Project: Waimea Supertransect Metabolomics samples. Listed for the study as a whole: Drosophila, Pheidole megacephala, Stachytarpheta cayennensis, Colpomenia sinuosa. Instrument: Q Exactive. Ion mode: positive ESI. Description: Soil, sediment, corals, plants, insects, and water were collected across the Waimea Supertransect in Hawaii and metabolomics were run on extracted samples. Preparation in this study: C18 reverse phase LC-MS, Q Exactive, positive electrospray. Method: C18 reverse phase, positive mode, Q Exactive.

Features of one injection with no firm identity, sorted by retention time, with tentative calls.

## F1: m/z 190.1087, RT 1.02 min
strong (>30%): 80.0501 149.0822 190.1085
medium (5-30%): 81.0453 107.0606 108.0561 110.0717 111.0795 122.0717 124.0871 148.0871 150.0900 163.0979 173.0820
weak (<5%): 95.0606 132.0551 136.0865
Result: Ion formula C8H16NO4+; adduct and structure open. This scan alone may not settle the call. Estimated probability 0.93.
Annotated peaks: m/z 80.0501 C5H6N+; m/z 149.0822 C6H13O4+ (C2H3N lost); m/z 163.0979 C7H15O4+ (HCN lost); m/z 173.0820 C8H13O4+ (NH3 lost); m/z 190.1085 C8H16NO4+ precursor

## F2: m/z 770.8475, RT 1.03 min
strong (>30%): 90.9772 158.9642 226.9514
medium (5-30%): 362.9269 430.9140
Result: Probably not a sample metabolite as such: salt cluster ion, C8H15O23P2Na10+. Estimated probability 0.74.

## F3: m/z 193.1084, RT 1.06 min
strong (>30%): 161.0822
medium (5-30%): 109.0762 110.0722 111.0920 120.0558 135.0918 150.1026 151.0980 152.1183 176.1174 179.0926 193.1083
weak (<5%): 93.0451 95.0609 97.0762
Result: Best ion formula, uncertain: C8H17O5+. This ion alone may not settle the call. Estimated probability 0.58.
Annotated peaks: m/z 161.0822 C7H13O4+ (CH4O lost); m/z 179.0926 C7H15O5+ (CH2 lost); m/z 193.1083 C8H17O5+ precursor

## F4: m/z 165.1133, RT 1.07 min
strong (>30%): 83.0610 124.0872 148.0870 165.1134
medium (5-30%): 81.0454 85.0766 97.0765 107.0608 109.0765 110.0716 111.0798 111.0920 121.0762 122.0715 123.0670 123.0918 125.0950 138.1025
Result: The ion at 83.0610 would be the monomer if this is a proton-bound dimer. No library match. No confident formula. Precursor loses NH3 to 148.0870, HCN to 138.1025, 3 H2O to 111.0798. Low-mass fragments fit 148.0870 C8H10N3+, 138.1025 C7H12N3+, 123.0918 C7H11N2+, 123.0670 C5H7N4+, 121.0762 C7H9N2+, 111.0920 C6H11N2+, 110.0716 C5H8N3+, 109.0765 C6H9N2+, 107.0608 C6H7N2+, 97.0765 C5H9N2+, 85.0766 C4H9N2+, 83.0610 C4H7N2+, 81.0454 C4H5N2+.

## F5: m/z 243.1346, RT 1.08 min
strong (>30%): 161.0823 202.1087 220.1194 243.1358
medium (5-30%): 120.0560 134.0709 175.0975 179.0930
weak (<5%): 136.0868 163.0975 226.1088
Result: Best ion formula, uncertain: C11H19N2O4+. This scan alone may not settle the call. Estimated probability 0.81.
Annotated peaks: m/z 161.0823 C7H13O4+ (C4H6N2 lost); m/z 163.0975 C7H15O4+ (C4H4N2 lost); m/z 175.0975 C8H15O4+ (C3H4N2 lost); m/z 202.1087 C9H16NO4+ (C2H3N lost); m/z 226.1088 C11H16NO4+ (NH3 lost); m/z 243.1358 C11H19N2O4+ precursor

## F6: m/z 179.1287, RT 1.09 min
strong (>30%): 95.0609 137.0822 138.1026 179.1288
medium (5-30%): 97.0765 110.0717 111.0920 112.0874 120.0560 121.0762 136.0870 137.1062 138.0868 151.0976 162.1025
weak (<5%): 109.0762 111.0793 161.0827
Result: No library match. No confident formula. Precursor loses NH3 to 162.1025. Low-mass fragments fit 138.1026 C7H12N3+, 121.0762 C7H9N2+, 112.0874 C5H10N3+, 111.0920 C6H11N2+, 110.0717 C5H8N3+, 97.0765 C5H9N2+, 95.0609 C5H7N2+. Commonly read as 110.0717 (histidine immonium), though other structures fit.

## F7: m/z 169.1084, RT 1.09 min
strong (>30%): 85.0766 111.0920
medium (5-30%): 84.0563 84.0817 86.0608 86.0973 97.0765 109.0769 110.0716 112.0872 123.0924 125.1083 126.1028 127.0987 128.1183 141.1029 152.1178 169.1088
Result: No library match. No confident formula. Precursor loses HNCO to 126.1028. Low-mass fragments fit 141.1029 C7H13N2O+, 127.0987 C5H11N4+, 126.1028 C6H12N3+, 123.0924 C7H11N2+, 112.0872 C5H10N3+, 111.0920 C6H11N2+, 110.0716 C5H8N3+, 97.0765 C5H9N2+, 85.0766 C4H9N2+, 84.0563 C3H6N3+. Commonly read as 110.0716 (histidine immonium), though other structures fit.

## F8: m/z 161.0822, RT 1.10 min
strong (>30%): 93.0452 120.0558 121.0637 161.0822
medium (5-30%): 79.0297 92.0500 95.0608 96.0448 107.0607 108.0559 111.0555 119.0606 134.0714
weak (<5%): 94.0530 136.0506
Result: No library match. No confident formula. Low-mass fragments fit 119.0606 C7H7N2+, 108.0559 C5H6N3+, 107.0607 C6H7N2+, 96.0448 C5H6NO+, 95.0608 C5H7N2+, 93.0452 C5H5N2+, 92.0500 C6H6N+, 79.0297 C4H3N2+.

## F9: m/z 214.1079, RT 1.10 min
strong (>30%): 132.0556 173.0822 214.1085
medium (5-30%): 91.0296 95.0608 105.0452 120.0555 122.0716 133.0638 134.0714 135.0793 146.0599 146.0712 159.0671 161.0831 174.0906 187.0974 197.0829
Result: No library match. Ranked ion formulas (unconfirmed): C9H13N5Na+ (75% of fragment height). Precursor loses HCN to 187.0974. Low-mass fragments fit 161.0831 C8H9N4+, 159.0671 C8H7N4+, 132.0556 C7H6N3+, 105.0452 C6H5N2+, 95.0608 C5H7N2+, 91.0296 C5H3N2+.

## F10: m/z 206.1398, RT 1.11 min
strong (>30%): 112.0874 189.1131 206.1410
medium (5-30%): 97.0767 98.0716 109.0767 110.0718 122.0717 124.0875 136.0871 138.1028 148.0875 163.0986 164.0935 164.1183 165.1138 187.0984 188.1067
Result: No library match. No confident formula. Precursor loses NH3 to 189.1131. Low-mass fragments fit 165.1138 C8H13N4+, 164.1183 C9H14N3+, 164.0935 C7H10N5+, 163.0986 C8H11N4+, 148.0875 C8H10N3+, 138.1028 C7H12N3+, 112.0874 C5H10N3+, 110.0718 C5H8N3+, 109.0767 C6H9N2+, 98.0716 C4H8N3+, 97.0767 C5H9N2+. Commonly read as 110.0718 (histidine immonium), though other structures fit.

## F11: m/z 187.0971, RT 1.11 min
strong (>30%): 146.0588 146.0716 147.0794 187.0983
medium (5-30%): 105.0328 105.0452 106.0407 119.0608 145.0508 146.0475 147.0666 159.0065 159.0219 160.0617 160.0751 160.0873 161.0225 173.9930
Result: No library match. No confident formula. Low-mass fragments fit 160.0873 C9H10N3+, 147.0666 C7H7N4+, 146.0716 C8H8N3+, 145.0508 C7H5N4+, 119.0608 C7H7N2+, 106.0407 C5H4N3+, 105.0452 C6H5N2+.

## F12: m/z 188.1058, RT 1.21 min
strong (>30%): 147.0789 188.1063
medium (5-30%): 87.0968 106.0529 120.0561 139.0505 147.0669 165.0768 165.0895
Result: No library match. No confident formula. Low-mass fragments fit 147.0669 C7H7N4+.

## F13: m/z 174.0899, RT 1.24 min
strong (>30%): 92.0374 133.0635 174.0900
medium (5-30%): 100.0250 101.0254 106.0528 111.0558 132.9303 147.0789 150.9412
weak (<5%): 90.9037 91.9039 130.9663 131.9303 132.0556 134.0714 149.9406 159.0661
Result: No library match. No confident formula. Precursor loses HCN to 147.0789. Low-mass fragments fit 159.0661 C7H11O4+, 132.0556 C7H6N3+.

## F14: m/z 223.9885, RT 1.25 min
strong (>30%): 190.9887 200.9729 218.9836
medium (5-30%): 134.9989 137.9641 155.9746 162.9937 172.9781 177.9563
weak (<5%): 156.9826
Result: Likely inorganic or metal-containing ion. Estimated probability 0.80.

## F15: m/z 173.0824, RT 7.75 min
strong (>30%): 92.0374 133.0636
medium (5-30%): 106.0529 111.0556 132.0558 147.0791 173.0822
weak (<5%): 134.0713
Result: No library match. No confident formula. Low-mass fragments fit 132.0558 C7H6N3+.

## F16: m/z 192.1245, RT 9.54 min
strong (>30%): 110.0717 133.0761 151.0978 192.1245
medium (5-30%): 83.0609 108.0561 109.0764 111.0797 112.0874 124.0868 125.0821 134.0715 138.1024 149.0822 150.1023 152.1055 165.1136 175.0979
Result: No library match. No confident formula. Precursor loses NH3 to 175.0979, HCN to 165.1136. Low-mass fragments fit 165.1136 C8H13N4+, 151.0978 C7H11N4+, 149.0822 C7H9N4+, 133.0761 C8H9N2+, 125.0821 C5H9N4+, 112.0874 C5H10N3+, 110.0717 C5H8N3+, 109.0764 C6H9N2+, 108.0561 C5H6N3+, 83.0609 C4H7N2+. Commonly read as 110.0717 (histidine immonium), though other structures fit.

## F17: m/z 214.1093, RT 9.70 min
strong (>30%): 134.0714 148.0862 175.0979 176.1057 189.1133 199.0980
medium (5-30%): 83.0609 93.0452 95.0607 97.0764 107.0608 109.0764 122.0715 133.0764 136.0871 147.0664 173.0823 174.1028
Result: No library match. No confident formula. Low-mass fragments fit 173.0823 C9H9N4+, 133.0764 C8H9N2+, 109.0764 C6H9N2+, 107.0608 C6H7N2+, 97.0764 C5H9N2+, 95.0607 C5H7N2+, 93.0452 C5H5N2+, 83.0609 C4H7N2+.

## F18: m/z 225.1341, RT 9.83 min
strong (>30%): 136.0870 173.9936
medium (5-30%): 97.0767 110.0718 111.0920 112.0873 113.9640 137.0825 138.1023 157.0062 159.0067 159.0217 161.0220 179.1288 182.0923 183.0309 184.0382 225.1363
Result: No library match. No confident formula. Precursor loses CH2O2 to 179.1288. Low-mass fragments fit 112.0873 C5H10N3+, 111.0920 C6H11N2+, 110.0718 C5H8N3+, 97.0767 C5H9N2+. Commonly read as 110.0718 (histidine immonium), though other structures fit.

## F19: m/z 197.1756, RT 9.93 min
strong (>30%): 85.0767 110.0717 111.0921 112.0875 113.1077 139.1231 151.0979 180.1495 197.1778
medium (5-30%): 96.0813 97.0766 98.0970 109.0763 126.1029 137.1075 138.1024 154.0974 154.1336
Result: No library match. No confident formula. Precursor loses NH3 to 180.1495, C3H9N to 138.1024. Low-mass fragments fit 139.1231 C8H15N2+, 137.1075 C8H13N2+, 126.1029 C6H12N3+, 113.1077 C6H13N2+, 112.0875 C5H10N3+, 111.0921 C6H11N2+, 110.0717 C5H8N3+, 109.0763 C6H9N2+, 98.0970 C6H12N+, 97.0766 C5H9N2+, 96.0813 C6H10N+, 85.0767 C4H9N2+. Commonly read as 110.0717 (histidine immonium), though other structures fit.

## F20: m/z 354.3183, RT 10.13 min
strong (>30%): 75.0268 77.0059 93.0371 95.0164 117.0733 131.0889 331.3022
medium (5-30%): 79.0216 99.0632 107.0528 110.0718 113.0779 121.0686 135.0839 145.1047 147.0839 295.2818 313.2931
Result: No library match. No confident formula. Low-mass fragments fit 110.0718 C5H8N3+.

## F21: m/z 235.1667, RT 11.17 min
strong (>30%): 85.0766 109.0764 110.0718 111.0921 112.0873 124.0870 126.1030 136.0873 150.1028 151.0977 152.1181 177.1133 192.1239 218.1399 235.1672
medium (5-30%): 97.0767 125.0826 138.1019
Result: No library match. No confident formula. Precursor loses NH3 to 218.1399. Low-mass fragments fit 150.1028 C8H12N3+, 126.1030 C6H12N3+, 125.0826 C5H9N4+, 112.0873 C5H10N3+, 110.0718 C5H8N3+, 85.0766 C4H9N2+. Commonly read as 110.0718 (histidine immonium), though other structures fit.

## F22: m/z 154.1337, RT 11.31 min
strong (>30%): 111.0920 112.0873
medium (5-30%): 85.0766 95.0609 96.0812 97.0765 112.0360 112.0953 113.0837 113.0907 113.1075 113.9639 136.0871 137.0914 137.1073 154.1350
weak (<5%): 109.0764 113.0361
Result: Ion C8H16N3+, likely [M+H]+ of C8H15N3; structure open. Estimated probability 0.83.
Annotated peaks: m/z 85.0766 C4H9N2+ (C4H7N lost); m/z 95.0609 C5H7N2+ (C3H9N lost); m/z 96.0812 C6H10N+ (C2H6N2 lost); m/z 97.0765 C5H9N2+ (C3H7N lost); m/z 109.0764 C6H9N2+ (C2H7N lost); m/z 111.0920 C6H11N2+ (C2H5N lost); m/z 112.0873 C5H10N3+ (C3H6 lost); m/z 113.1075 C6H13N2+ (C2H3N lost); m/z 137.1073 C8H13N2+ (NH3 lost); m/z 154.1350 C8H16N3+ precursor

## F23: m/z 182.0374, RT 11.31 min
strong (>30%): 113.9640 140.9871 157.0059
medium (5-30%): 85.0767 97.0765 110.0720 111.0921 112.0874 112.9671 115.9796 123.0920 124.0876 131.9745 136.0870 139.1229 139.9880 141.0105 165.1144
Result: Probably not a sample metabolite as such: iron adduct ion, FeC6H15ONa+. Estimated probability 0.90.

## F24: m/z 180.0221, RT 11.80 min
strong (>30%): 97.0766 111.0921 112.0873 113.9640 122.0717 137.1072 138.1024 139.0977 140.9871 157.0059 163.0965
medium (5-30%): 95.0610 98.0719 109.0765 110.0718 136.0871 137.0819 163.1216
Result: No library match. No confident formula.

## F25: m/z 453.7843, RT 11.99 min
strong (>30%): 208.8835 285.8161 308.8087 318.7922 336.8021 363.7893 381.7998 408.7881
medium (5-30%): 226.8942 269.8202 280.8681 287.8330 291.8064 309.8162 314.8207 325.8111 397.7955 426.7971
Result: Likely inorganic or metal-containing ion. Estimated probability 0.80.

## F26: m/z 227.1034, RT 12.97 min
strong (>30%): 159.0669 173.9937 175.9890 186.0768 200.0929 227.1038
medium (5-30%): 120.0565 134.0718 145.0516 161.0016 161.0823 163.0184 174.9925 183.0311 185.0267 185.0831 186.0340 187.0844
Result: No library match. No confident formula. Precursor loses HCN to 200.0929. Low-mass fragments fit 161.0823 C8H9N4+, 159.0669 C8H7N4+, 145.0516 C7H5N4+.

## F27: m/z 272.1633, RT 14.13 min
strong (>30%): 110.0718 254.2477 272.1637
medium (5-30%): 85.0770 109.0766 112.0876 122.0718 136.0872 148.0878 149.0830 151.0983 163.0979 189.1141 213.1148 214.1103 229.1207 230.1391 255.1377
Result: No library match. No confident formula. Low-mass fragments fit 163.0979 C8H11N4+, 151.0983 C7H11N4+, 149.0830 C7H9N4+, 112.0876 C5H10N3+, 110.0718 C5H8N3+, 109.0766 C6H9N2+. Commonly read as 110.0718 (histidine immonium), though other structures fit.
